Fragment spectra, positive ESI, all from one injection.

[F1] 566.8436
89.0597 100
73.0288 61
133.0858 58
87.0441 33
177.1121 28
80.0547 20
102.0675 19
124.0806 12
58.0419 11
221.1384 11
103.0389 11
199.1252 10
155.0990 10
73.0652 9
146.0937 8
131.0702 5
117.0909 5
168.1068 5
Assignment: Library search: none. No formula scored well. Fragments with one fitting formula: 103.0389 C4H7O3+, 89.0597 C4H9O2+, 87.0441 C4H7O2+, 73.0652 C4H9O+, 73.0288 C3H5O2+. Commonly read as 89.0597 (polyethylene glycol unit), though other structures fit. The spectrum may be mixed. RT 639 s. CE 30.

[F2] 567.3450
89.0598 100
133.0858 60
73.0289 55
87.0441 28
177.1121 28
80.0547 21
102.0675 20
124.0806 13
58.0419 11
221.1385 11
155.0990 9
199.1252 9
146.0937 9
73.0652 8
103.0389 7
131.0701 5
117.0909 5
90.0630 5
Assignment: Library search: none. Formula candidates: C31H52O7P+ 0.46. Fragments with one fitting formula: 103.0389 C4H7O3+, 89.0598 C4H9O2+, 87.0441 C4H7O2+, 73.0652 C4H9O+, 73.0289 C3H5O2+. Commonly read as 89.0598 (polyethylene glycol unit), though other structures fit. The spectrum may be mixed. RT 640 s. CE 30.

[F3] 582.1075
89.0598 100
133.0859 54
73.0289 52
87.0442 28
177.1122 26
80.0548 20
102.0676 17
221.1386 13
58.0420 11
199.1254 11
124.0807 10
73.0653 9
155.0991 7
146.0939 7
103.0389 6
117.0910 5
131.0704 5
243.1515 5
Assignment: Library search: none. Formula candidates: C17H29NO19P+ 0.15. Fragments with one fitting formula: 131.0704 C6H11O3+, 117.0910 C6H13O2+, 103.0389 C4H7O3+, 89.0598 C4H9O2+, 87.0442 C4H7O2+, 73.0653 C4H9O+, 73.0289 C3H5O2+. Commonly read as 89.0598 (polyethylene glycol unit), though other structures fit. The spectrum may be mixed. RT 642 s. CE 30.

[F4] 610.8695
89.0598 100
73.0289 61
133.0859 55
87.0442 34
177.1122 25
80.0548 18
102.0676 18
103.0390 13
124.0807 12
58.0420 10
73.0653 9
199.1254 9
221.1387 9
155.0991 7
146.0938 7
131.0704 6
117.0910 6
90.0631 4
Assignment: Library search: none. No formula scored well. Fragments with one fitting formula: 131.0704 C6H11O3+, 117.0910 C6H13O2+, 103.0390 C4H7O3+, 89.0598 C4H9O2+, 87.0442 C4H7O2+, 73.0653 C4H9O+, 73.0289 C3H5O2+. Commonly read as 89.0598 (polyethylene glycol unit), though other structures fit. The spectrum may be mixed. RT 649 s. CE 30.

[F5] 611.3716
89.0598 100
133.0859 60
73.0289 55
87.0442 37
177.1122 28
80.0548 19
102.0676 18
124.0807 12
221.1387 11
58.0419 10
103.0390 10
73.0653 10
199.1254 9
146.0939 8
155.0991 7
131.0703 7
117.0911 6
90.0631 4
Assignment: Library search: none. Formula candidates: C33H56O8P+ 0.51. Top candidate: [M+H]+ of C33H55O8P. If C33H56O8P+: assigned ions: 103.0390 C4H7O3+, 87.0442 C4H7O2+, 73.0289 C3H5O2+. The spectrum may be mixed. RT 649 s. CE 30.

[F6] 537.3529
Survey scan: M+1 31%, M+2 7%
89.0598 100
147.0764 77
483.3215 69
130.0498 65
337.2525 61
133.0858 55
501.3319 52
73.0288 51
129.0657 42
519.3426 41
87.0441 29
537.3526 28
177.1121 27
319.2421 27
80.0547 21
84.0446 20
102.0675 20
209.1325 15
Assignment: Main product ions: 501.3319 C29H45N2O5+, 483.3215 C29H43N2O4+, 147.0764 C5H11N2O3+, 130.0498 C5H8NO3+, 129.0657 C5H9N2O2+, 73.0288 C3H5O2+. Tentatively Gln-CA, CC(CCC(=O)NC(CCC(N)=O)C(=O)O)C1CCC2C3C(O)CC4CC(O)CCC4(C)C3CC(O)C12C or a related isomer (C29H48N2O7, [M+H]+). RT 658 s. CE 30.
Structure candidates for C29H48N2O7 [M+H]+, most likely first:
Gln-CA, CC(CCC(=O)NC(CCC(N)=O)C(=O)O)C1CCC2C3C(O)CC4CC(O)CCC4(C)C3CC(O)C12C (0.11)
not listed (0.89)

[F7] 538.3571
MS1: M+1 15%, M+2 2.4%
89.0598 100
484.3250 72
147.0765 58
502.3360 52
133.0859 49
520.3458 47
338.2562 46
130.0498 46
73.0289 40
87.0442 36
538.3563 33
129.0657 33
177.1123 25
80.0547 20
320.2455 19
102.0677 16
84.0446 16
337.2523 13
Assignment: Tentatively Gln-CA, CC(CCC(=O)NC(CCC(N)=O)C(=O)O)C1CCC2C3C(O)CC4CC(O)CCC4(C)C3CC(O)C12C or a related isomer (C29H48N2O7, [M+H]+). What was isolated is the M+1 isotope of that ion. RT 659 s. CE 30.

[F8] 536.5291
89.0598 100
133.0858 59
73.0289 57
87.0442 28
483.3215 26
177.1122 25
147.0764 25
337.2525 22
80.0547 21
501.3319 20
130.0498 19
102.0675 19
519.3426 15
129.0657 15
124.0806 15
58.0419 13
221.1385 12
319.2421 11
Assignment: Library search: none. No formula scored well. Fragments with one fitting formula: 147.0764 C5H11N2O3+, 130.0498 C5H8NO3+, 129.0657 C5H9N2O2+, 89.0598 C4H9O2+, 87.0442 C4H7O2+, 73.0289 C3H5O2+. Commonly read as 89.0598 (polyethylene glycol unit), though other structures fit. The spectrum may be mixed. RT 659 s. CE 30.

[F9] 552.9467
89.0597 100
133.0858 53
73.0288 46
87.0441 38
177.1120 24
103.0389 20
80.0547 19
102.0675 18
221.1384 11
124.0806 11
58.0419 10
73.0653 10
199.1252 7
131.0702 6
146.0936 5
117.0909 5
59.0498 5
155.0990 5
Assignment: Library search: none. No formula scored well. Fragments with one fitting formula: 103.0389 C4H7O3+, 89.0597 C4H9O2+, 87.0441 C4H7O2+, 73.0653 C4H9O+, 73.0288 C3H5O2+, 59.0498 C3H7O+. Commonly read as 89.0597 (polyethylene glycol unit), though other structures fit. The spectrum may be mixed. RT 663 s. CE 30.

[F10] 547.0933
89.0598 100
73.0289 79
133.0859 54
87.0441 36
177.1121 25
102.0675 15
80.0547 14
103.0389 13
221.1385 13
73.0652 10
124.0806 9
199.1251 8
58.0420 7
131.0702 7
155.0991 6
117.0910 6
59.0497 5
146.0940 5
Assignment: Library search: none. No formula scored well. Fragments with one fitting formula: 117.0910 C6H13O2+, 103.0389 C4H7O3+, 89.0598 C4H9O2+, 87.0441 C4H7O2+, 73.0652 C4H9O+, 73.0289 C3H5O2+. Commonly read as 89.0598 (polyethylene glycol unit), though other structures fit. The spectrum may be mixed. RT 664 s. CE 30.

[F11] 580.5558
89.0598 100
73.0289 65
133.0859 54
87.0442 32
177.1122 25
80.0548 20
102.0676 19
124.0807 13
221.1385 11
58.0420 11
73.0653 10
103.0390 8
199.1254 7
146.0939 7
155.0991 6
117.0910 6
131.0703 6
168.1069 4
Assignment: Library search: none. No formula scored well. Fragments with one fitting formula: 131.0703 C6H11O3+, 117.0910 C6H13O2+, 103.0390 C4H7O3+, 89.0598 C4H9O2+, 87.0442 C4H7O2+, 73.0653 C4H9O+, 73.0289 C3H5O2+. Commonly read as 89.0598 (polyethylene glycol unit), though other structures fit. The spectrum may be mixed. RT 668 s. CE 30.

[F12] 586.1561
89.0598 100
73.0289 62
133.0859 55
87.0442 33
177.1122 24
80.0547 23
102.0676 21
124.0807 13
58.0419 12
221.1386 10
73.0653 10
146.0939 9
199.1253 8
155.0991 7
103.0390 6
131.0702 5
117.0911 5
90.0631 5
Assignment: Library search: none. No formula scored well. Fragments with one fitting formula: 117.0911 C6H13O2+, 103.0390 C4H7O3+, 89.0598 C4H9O2+, 87.0442 C4H7O2+, 73.0653 C4H9O+, 73.0289 C3H5O2+. Commonly read as 89.0598 (polyethylene glycol unit), though other structures fit. The spectrum may be mixed. RT 669 s. CE 30.

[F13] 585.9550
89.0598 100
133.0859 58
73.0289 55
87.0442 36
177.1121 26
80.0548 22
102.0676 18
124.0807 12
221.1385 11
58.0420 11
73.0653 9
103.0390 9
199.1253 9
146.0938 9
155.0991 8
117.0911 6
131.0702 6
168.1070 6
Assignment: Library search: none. No formula scored well. Fragments with one fitting formula: 117.0911 C6H13O2+, 103.0390 C4H7O3+, 89.0598 C4H9O2+, 87.0442 C4H7O2+, 73.0653 C4H9O+, 73.0289 C3H5O2+. Commonly read as 89.0598 (polyethylene glycol unit), though other structures fit. The spectrum may be mixed. RT 669 s. CE 30.

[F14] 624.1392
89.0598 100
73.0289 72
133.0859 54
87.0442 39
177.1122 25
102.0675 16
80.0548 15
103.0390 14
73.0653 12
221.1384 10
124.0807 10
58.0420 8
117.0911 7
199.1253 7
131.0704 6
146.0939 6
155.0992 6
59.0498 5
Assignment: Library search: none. No formula scored well. Fragments with one fitting formula: 131.0704 C6H11O3+, 117.0911 C6H13O2+, 103.0390 C4H7O3+, 89.0598 C4H9O2+, 87.0442 C4H7O2+, 73.0653 C4H9O+, 73.0289 C3H5O2+, 59.0498 C3H7O+. Commonly read as 89.0598 (polyethylene glycol unit), though other structures fit. The spectrum may be mixed. RT 675 s. CE 30.

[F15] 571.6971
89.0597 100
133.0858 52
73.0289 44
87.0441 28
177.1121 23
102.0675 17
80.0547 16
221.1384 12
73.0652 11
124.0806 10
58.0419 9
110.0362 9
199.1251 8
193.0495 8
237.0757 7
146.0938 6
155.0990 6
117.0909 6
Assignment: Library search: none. No formula scored well. Fragments with one fitting formula: 89.0597 C4H9O2+, 87.0441 C4H7O2+, 73.0652 C4H9O+, 73.0289 C3H5O2+. Commonly read as 89.0597 (polyethylene glycol unit), though other structures fit. The spectrum may be mixed. RT 676 s. CE 30.

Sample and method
Instrument: Thermo Scientific Q Exactive Plus
